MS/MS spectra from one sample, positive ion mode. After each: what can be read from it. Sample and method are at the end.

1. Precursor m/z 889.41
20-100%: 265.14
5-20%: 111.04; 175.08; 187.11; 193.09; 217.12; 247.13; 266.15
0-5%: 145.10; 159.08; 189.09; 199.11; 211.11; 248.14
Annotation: Best ion formula, uncertain: C42H65O20+. Estimated probability 0.68. Eluted at 127 s.

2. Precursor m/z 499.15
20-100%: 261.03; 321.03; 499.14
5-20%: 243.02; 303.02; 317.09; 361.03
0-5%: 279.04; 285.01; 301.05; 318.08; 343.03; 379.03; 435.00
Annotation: Best ion formula, uncertain: C20H28NaO13+. A better scan would help confirm this. Eluted at 136 s.

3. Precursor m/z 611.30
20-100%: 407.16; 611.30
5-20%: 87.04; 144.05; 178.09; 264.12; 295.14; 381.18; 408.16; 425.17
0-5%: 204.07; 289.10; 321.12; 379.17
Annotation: Best ion formula, uncertain: C31H45O12+. What was isolated is the M+2 isotope of that ion. Eluted at 143 s.

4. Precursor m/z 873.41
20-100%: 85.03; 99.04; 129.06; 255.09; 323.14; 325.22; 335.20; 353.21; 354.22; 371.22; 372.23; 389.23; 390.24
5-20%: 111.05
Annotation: Likely Thevetin A, COC1C(O)C(OC2CCC3(C=O)C(CCC4C3CCC3(C)C(C5=CC(=O)OC5)CCC43O)C2)OC(C)C1OC1OC(COC2OC(CO)C(O)C(O)C2O)C(O)C(O)C1O or a close isomer (C42H64O19, [M+H]+). Class: Steroids and steroid derivatives. Estimated probability 0.88. Eluted at 147 s.
Structure candidates for C42H64O19 [M+H]+, most likely first: Thevetin A, COC1C(O)C(OC2CCC3(C=O)C(CCC4C3CCC3(C)C(C5=CC(=O)OC5)CCC43O)C2)OC(C)C1OC1OC(COC2OC(CO)C(O)C(O)C2O)C(O)C(O)C1O 0.26 | COC1C(O)C(C)OC(OC2CCC3(C=O)C(CCC4C3CCC3(C)C(C5=CC(=O)OC5)CCC43O)C2)C1OC1OC(COC2OC(CO)C(O)C(O)C2O)C(O)C(O)C1O 0.05 | something else 0.69

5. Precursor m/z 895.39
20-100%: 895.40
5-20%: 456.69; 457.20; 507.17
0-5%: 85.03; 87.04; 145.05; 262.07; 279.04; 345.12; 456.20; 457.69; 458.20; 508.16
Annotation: Likely Thevetin A, COC1C(O)C(OC2CCC3(C=O)C(CCC4C3CCC3(C)C(C5=CC(=O)OC5)CCC43O)C2)OC(C)C1OC1OC(COC2OC(CO)C(O)C(O)C2O)C(O)C(O)C1O or a close isomer (C42H64O19, [M+Na]+). Estimated probability 0.83. Eluted at 147 s.
Structure candidates for C42H64O19 [M+Na]+, most likely first: Thevetin A, COC1C(O)C(OC2CCC3(C=O)C(CCC4C3CCC3(C)C(C5=CC(=O)OC5)CCC43O)C2)OC(C)C1OC1OC(COC2OC(CO)C(O)C(O)C2O)C(O)C(O)C1O 0.31 | COC1C(O)C(C)OC(OC2CCC3(C=O)C(CCC4C3CCC3(C)C(C5=CC(=O)OC5)CCC43O)C2)C1OC1OC(COC2OC(CO)C(O)C(O)C2O)C(O)C(O)C1O 0.13 | COC1C(O)C(OC2CCC3(C)C(C2)CC2OC24C3CCC2(C)C(C3=CC(=O)OC3)CCC24O)OC(C)C1OC1OC(COC2OC(CO)C(O)C(O)C2O)C(O)C(O)C1O 0.06 | something else 0.50

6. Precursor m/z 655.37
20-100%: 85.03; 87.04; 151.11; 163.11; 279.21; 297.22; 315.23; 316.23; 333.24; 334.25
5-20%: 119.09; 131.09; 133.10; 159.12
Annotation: Best ion formula, uncertain: C34H55O12+. Class: Steroids and steroid derivatives. Estimated probability 0.80. Eluted at 150 s.

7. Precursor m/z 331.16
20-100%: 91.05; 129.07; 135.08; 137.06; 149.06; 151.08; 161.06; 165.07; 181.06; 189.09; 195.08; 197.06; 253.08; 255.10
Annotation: Best ion formula, uncertain: C19H23O5+. Estimated probability 0.87. Eluted at 158 s.

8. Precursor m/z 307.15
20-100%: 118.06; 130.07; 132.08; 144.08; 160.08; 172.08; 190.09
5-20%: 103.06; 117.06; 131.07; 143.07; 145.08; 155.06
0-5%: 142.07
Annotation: Tentatively Fusarindole B, OCC(O)C(c1c[nH]c2ccccc12)c1c[nH]c2ccccc12 or a related isomer (C19H18N2O2, [M+H]+). Class: Indoles and derivatives. Estimated probability 0.66. Eluted at 173 s.
Structure candidates for C19H18N2O2 [M+H]+, most likely first: Fusarindole B, OCC(O)C(c1c[nH]c2ccccc12)c1c[nH]c2ccccc12 0.50 | something else 0.50

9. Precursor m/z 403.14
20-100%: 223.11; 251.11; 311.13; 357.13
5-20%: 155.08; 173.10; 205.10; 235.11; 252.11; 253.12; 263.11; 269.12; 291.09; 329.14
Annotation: Ion C22H19N4O4+, likely [M+H]+ of C22H18N4O4; structure open. A better scan would help confirm this. Estimated probability 0.75. Eluted at 188 s.
Structure candidates, most likely first: Fumigatoside F, CC1NC2N(C1=O)c1ccccc1C2(O)CC(C(=O)O)n1cnc2ccccc2c1=O as [M+H-H2O]+ 0.06 | Tryptoquivaline F, CC1NC2N(C1=O)c1ccccc1C21CC(n2cnc3ccccc3c2=O)C(=O)O1 as [M+H]+ 0.06 | something else 0.88

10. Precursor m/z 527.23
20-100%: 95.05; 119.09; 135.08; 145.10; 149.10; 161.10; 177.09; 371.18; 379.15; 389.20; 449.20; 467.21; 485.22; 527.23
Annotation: [M+H]+ of C29H34O9, probably COC(=O)C(OC(C)=O)C1C(C)(C)C(=O)C2CC3=C4CC(=O)OC(c5ccoc5)C4(C)CCC3C1(C)C2=O. Class: Prenol lipids. Estimated probability 0.75. Eluted at 204 s.
Structure candidates for C29H34O9 [M+H]+, most likely first: COC(=O)C(OC(C)=O)C1C(C)(C)C(=O)C2CC3=C4CC(=O)OC(c5ccoc5)C4(C)CCC3C1(C)C2=O 0.75 | Khayalenoid E, COC(=O)C(OC(C)=O)C1C(C)(C)C(=O)C2C=C3C4CC(=O)OC(c5ccoc5)C4(C)CCC3C1(C)C2=O 0.17 | something else 0.08

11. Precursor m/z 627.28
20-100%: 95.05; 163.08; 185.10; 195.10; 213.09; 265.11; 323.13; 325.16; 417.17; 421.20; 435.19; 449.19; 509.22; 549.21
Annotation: Tentatively CC=C(C)C(=O)OC1C2(O)CC3=C4CC(=O)OC(c5ccoc5)C4(C)CCC3C(C)(C2=O)C(C(OC(C)=O)C(=O)OC)C1(C)C (C34H42O11, [M+H]+). Estimated probability 0.54. Eluted at 217 s.
Structure candidates for C34H42O11 [M+H]+, most likely first: CC=C(C)C(=O)OC1C2(O)CC3=C4CC(=O)OC(c5ccoc5)C4(C)CCC3C(C)(C2=O)C(C(OC(C)=O)C(=O)OC)C1(C)C 0.54 | swietemahonin F, CC=C(C)C(=O)OC1C2C(=O)C(C)(C(C(OC(C)=O)C(=O)OC)C1(C)C)C1CCC3(C)C(c4ccco4)OC(=O)CC3C13OC23 0.04 | something else 0.42

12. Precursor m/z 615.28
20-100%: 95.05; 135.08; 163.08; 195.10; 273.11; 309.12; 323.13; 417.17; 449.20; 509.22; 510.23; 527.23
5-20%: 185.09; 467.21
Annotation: Ion C33H43O11+, likely [M+H]+ of C33H42O11; structure open. Estimated probability 0.86. Eluted at 218 s.
Structure candidates for C33H42O11 [M+H]+, most likely first: COC(=O)C(OC(C)=O)C1C(C)(C)C(OC(=O)C(C)C)C2(O)CC3=C4CC(=O)OC(c5ccoc5)C4(C)CCC3C1(C)C2=O (in silico) 0.14 | COC(=O)CC1C(C)(C)C(OC(=O)C(C)C)C2(OC(C)=O)CC3(O)C4=CC(=O)OC(c5ccoc5)C4(C)CCC3C1(C)C2=O 0.08 | COC(=O)CC1C(C)(C)C(OC(=O)C(C)C)C2(O)C=C3C4CC(=O)OC(c5ccoc5)C4(C)CC(OC(C)=O)C3C1(C)C2=O (in silico) 0.04 | something else 0.74

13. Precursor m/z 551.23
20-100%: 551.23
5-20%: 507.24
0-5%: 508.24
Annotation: Best ion formula, uncertain: C29H36NaO9+. Another ion of the same compound would help confirm this. Estimated probability 0.79. Eluted at 220 s.

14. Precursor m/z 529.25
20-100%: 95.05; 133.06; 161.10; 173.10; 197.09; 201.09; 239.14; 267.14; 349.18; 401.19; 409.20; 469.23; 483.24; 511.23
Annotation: Best ion formula, uncertain: C29H37O9+. Estimated probability 0.80. Eluted at 223 s.

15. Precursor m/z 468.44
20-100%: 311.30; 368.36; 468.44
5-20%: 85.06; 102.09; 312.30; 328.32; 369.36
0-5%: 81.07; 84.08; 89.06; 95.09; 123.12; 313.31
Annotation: Tentatively CCCCCCCCCCCCCCCCCC(=O)OCCN1C(C)(C)CC(O)CC1(C)C or a related isomer (C29H57NO3, [M+H]+). Estimated probability 0.68. Eluted at 259 s.
Structure candidates for C29H57NO3 [M+H]+, most likely first: CCCCCCCCCCCCCCCCCC(=O)OCCN1C(C)(C)CC(O)CC1(C)C 0.68 | something else 0.32

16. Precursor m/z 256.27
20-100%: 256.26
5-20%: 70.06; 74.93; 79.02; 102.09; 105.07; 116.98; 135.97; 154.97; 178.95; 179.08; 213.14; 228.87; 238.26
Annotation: Best ion formula, uncertain: C16H34NO+. A better scan would help confirm this. Eluted at 299 s.

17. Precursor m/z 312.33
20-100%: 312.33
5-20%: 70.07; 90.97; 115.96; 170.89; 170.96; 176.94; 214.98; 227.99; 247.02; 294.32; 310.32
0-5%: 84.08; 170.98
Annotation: Best ion formula, uncertain: C20H42NO+. A better scan would help confirm this. Eluted at 344 s.

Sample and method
MS platform: Maxis II HD Bruker q-TOF
Study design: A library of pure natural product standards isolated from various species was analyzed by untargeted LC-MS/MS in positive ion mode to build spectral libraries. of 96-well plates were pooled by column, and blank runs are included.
Sample metadata: run type: standard
Data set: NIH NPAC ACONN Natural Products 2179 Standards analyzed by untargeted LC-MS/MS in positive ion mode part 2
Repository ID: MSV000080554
